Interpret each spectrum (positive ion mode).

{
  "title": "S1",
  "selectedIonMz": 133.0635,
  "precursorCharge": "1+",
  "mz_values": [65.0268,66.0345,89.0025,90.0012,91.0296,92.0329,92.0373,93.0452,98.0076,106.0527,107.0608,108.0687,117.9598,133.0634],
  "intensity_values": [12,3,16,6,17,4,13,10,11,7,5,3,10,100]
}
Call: Neutral losses: HCN to 106.0527. Formula: undetermined. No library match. Eluted at 7.8 min.

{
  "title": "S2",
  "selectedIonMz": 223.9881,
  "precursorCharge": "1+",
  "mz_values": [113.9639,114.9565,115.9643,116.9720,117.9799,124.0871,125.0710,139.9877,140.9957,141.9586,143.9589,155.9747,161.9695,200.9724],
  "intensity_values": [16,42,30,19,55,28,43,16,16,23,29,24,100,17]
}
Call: Reads as inorganic or metal-containing ion. Confidence 0.80. Eluted at 7.2 min.

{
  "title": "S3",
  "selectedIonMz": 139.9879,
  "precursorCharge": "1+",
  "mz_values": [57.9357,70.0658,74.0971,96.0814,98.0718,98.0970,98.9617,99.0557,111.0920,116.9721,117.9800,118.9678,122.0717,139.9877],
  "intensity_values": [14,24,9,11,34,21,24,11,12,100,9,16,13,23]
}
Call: Reads as inorganic or metal-containing ion. This scan alone may not settle the call. Confidence 0.78. Eluted at 7.6 min.

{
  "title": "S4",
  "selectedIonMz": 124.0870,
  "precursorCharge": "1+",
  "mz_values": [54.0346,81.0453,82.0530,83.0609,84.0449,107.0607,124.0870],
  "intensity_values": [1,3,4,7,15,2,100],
  "ann": ["C3H4N+","C4H5N2+","","C4H7N2+","","C6H7N2+","C6H10N3+ (precursor)"]
}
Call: Ion formula C6H10N3+; adduct and structure open. Confidence 0.98. Eluted at 7.4 min.

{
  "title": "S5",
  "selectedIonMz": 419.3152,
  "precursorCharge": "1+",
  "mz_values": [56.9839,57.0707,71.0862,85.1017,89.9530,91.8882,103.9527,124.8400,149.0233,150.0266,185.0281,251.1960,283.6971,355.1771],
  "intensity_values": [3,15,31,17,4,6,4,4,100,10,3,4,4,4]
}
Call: Formula candidates: C26H43O4+ (score 0.65, explains 55%). If right, neutral C26H42O4, [M+H]+. If C26H43O4+: fragment formulas: 149.0233 C8H5O3+, 85.1017 C6H13+, 71.0862 C5H11+, 57.0707 C4H9+. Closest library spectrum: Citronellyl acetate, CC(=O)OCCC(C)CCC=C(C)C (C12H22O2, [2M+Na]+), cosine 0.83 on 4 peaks; too weak to name it. Eluted at 7.8 min.

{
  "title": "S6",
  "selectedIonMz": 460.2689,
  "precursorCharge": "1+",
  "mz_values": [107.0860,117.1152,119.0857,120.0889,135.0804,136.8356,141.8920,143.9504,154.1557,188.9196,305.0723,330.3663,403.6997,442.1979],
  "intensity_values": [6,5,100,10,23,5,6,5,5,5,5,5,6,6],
  "ann": ["C8H11+","","C9H11+","","C9H11O+","","","","","","","","",""]
}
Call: Best ion formula, uncertain: C26H38NO6+. This scan alone may not settle the call. Confidence 0.70. Eluted at 8.0 min.

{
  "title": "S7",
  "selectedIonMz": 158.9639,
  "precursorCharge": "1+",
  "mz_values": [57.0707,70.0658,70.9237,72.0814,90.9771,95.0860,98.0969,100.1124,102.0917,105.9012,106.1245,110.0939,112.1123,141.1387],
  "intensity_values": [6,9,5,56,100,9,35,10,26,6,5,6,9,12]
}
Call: Reads as inorganic or metal-containing ion. This scan alone may not settle the call. Confidence 0.74. Eluted at 7.2 min.

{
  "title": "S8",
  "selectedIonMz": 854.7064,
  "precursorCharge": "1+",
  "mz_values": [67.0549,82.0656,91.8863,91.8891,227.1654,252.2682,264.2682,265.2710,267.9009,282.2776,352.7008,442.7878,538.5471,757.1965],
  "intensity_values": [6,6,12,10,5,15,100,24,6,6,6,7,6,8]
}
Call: Formula: undetermined. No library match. Eluted at 7.4 min.

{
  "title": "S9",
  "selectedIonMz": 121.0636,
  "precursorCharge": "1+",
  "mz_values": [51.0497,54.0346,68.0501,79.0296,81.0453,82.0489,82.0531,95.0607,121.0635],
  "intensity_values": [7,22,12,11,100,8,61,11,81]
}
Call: Formula: undetermined. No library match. Eluted at 7.8 min.

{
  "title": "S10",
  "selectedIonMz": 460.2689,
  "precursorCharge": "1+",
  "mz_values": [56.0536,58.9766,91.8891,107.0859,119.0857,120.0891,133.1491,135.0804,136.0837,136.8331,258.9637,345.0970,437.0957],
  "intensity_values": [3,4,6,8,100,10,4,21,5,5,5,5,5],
  "ann": ["","","","C8H11+","C9H11+","","","C9H11O+","","","","",""]
}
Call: Best ion formula, uncertain: C26H38NO6+. This scan alone may not settle the call. Confidence 0.70. Eluted at 7.5 min.

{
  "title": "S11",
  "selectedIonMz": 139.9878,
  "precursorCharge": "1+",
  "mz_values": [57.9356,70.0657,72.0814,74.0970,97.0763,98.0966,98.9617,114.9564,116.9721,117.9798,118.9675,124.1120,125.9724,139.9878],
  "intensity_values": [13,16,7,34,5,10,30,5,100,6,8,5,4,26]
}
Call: Reads as inorganic or metal-containing ion. Confidence 0.80. Eluted at 7.2 min.

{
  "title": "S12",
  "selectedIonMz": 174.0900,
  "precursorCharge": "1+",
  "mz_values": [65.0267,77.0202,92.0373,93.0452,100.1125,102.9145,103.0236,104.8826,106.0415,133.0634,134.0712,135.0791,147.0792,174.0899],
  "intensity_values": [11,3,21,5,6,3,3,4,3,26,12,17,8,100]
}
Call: Neutral losses: HCN to 147.0792. Formula: undetermined. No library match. Eluted at 7.9 min.

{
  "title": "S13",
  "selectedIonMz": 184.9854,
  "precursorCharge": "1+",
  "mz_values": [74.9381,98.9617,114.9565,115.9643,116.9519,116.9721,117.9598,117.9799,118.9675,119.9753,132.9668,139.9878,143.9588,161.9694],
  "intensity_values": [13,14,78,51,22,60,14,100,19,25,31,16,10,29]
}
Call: Reads as inorganic or metal-containing ion. This scan alone may not settle the call. Confidence 0.78. Eluted at 7.2 min.

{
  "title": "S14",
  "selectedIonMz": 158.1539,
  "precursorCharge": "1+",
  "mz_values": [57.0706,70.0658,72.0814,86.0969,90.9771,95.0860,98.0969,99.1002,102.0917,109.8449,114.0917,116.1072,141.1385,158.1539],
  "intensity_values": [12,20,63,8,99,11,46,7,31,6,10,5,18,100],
  "ann": ["C4H9+","C4H8N+","C4H10N+","C5H12N+","","C7H11+","C6H12N+","","C5H12NO+","","C6H12NO+","C6H14NO+","","C9H20NO+ (precursor)"]
}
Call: Likely formula C9H19NO ([M+H]+, ion C9H20NO+). Confidence 0.81. Eluted at 7.1 min.

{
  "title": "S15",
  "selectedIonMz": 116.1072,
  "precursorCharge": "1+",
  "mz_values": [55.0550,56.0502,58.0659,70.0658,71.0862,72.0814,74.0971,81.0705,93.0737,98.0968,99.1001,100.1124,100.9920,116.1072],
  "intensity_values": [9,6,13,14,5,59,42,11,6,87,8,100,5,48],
  "ann": ["C4H7+","C3H6N+","C3H8N+","C4H8N+","C5H11+","C4H10N+","C4H12N+","C6H9+","","C6H12N+","","","","C6H14NO+ (precursor)"]
}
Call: Ion formula C6H14NO+; adduct and structure open. Class: Organooxygen compounds. Confidence 1.00. Eluted at 7.7 min.

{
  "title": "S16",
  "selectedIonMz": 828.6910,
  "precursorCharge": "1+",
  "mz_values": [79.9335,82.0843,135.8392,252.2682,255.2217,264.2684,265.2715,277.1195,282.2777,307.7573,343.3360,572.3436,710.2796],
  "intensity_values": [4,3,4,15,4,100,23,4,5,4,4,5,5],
  "ann": ["","","","C17H34N+","","C18H34N+","","","","","C25H43+","",""]
}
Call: Likely formula C48H93NO9 ([M+H]+, ion C48H94NO9+). Class: Sphingolipids. This scan alone may not settle the call. Confidence 0.87. Eluted at 8.2 min.
Structure candidates for C48H93NO9 [M+H]+, most likely first: CCCCCCCCCCCCCC=CC(O)C(COC1OC(CO)C(O)C(O)C1O)NC(=O)OCCCCCCCCCCCCCCCCCCCCCCC 0.15 | other 0.85

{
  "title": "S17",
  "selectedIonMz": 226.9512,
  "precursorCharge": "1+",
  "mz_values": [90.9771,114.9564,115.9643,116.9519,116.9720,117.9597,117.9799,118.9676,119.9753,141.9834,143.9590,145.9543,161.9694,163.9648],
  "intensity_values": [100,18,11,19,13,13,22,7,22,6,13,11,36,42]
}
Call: Reads as inorganic or metal-containing ion. Confidence 0.80. Eluted at 7.3 min.

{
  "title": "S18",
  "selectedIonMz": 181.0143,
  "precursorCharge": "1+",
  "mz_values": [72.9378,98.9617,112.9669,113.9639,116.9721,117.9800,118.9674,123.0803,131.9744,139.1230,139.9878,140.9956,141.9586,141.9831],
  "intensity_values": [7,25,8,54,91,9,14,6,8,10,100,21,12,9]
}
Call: Reads as inorganic or metal-containing ion. Confidence 0.80. Eluted at 7.3 min.

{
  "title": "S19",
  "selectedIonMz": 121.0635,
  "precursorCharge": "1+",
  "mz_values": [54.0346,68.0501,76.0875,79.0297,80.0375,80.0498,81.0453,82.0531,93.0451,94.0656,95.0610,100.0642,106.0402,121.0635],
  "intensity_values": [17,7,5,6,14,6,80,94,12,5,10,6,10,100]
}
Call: Formula: undetermined. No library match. Eluted at 8.2 min.

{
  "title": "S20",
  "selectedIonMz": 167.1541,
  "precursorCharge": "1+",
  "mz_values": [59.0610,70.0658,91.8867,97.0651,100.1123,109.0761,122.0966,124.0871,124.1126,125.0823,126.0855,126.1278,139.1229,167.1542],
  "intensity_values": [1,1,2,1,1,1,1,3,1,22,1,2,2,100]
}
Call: Best ion formula, uncertain: C10H19N2+. This scan alone may not settle the call. Eluted at 7.6 min.

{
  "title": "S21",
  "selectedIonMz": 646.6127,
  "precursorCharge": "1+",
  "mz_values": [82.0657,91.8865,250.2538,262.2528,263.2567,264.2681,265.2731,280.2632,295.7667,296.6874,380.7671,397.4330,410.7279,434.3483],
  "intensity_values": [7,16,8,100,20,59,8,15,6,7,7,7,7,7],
  "ann": ["C5H8N+","","C17H32N+","C18H32N+","","C18H34N+","","C18H34NO+","","","","","",""]
}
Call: Likely formula C42H79NO3 ([M+H]+, ion C42H80NO3+). This scan alone may not settle the call. Confidence 0.90. Eluted at 7.6 min.

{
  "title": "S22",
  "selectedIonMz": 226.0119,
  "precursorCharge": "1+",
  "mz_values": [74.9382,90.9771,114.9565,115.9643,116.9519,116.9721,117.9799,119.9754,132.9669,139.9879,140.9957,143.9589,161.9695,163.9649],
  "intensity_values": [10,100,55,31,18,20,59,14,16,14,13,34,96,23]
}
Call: Reads as inorganic or metal-containing ion. Confidence 0.80. Eluted at 7.4 min.

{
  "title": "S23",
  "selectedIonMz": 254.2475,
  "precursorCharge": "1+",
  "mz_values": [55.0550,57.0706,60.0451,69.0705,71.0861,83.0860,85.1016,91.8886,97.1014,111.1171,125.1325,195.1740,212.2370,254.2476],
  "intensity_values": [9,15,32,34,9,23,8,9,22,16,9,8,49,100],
  "ann": ["C4H7+","C4H9+","C2H6NO+","C5H9+","C5H11+","C6H11+","C6H13+","","C7H13+","C8H15+","C9H17+","C13H23O+","C14H30N+","C16H32NO+ (precursor)"]
}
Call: Likely formula C16H31NO ([M+H]+, ion C16H32NO+). Confidence 0.80. Eluted at 8.2 min.

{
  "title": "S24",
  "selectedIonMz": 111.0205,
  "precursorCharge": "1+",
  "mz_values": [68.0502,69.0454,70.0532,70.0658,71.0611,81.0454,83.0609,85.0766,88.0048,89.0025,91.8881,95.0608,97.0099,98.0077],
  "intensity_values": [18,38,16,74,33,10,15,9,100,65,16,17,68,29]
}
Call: Formula: undetermined. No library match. Eluted at 7.7 min.

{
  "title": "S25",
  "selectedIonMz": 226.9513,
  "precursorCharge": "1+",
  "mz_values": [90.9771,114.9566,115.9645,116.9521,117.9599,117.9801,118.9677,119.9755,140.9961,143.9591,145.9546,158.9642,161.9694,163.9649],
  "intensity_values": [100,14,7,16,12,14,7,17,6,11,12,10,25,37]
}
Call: Reads as inorganic or metal-containing ion. Confidence 0.80. Eluted at 8.0 min.

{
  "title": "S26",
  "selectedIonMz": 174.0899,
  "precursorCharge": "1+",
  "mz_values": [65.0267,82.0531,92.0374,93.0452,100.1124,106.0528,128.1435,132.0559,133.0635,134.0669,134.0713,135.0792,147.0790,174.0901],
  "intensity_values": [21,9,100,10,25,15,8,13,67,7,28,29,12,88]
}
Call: Neutral losses: HCN to 147.0790. Formula: undetermined. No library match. Eluted at 7.5 min.

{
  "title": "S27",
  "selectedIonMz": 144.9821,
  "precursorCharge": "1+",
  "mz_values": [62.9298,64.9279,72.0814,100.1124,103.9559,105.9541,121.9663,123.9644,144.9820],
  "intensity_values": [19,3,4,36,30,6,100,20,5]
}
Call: Reads as inorganic or metal-containing ion. Confidence 0.80. Eluted at 7.2 min.

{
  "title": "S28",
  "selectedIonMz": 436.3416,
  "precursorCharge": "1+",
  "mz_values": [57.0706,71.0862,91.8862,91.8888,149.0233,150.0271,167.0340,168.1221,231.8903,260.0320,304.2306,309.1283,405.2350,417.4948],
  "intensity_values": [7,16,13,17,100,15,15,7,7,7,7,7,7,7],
  "ann": ["C4H9+","C5H11+","","","C8H5O3+","","C8H7O4+","","","","","","",""]
}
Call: Ion formula C26H46NO4+; adduct and structure open. This scan alone may not settle the call. Confidence 0.95. Eluted at 7.5 min.
Structure candidates for C26H42O4 [M+NH4]+, most likely first: Dinonyl phthalate, CCCCCCCCCOC(=O)c1ccccc1C(=O)OCCCCCCCCC 0.11 | Octyl decyl phthalate, CCCCCCCCCCOC(=O)c1ccccc1C(=O)OCCCCCCCC 0.04 | 2-octadecoxycarbonylbenzoic acid, CCCCCCCCCCCCCCCCCCOC(=O)c1ccccc1C(=O)O 0.04 | other 0.81

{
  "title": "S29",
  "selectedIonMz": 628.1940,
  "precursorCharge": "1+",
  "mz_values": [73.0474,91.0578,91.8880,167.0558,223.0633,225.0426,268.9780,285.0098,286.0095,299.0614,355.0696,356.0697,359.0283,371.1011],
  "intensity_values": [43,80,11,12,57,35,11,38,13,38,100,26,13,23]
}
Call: Reads as siloxane background ion. Confidence 0.95. Eluted at 7.3 min.

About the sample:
Acquired on: Q Exactive
Study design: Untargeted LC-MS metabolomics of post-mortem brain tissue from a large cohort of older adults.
Run type: blank
Dataset: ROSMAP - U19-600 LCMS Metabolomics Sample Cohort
